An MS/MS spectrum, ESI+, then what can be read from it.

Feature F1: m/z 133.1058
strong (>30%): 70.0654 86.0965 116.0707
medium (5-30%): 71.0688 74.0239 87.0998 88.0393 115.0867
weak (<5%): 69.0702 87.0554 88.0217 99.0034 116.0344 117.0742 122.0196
Ion C6H14NO2+, likely [M+H]+ of C6H13NO2; structure open. What was isolated is the M+1 isotope of that ion. Confidence 0.72. It comes off at 16 s.

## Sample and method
Species: Mus musculus
Instrument: Q Exactive
Preparation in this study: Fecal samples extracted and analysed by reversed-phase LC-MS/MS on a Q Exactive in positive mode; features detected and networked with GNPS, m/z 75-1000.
Sample: medium: high-fat diet; material: feces; treatment: air (control); health: healthy; genotype: Ldlr knockout; time: age 11 weeks; method: RPLC positive mode Q Exactive
Dataset: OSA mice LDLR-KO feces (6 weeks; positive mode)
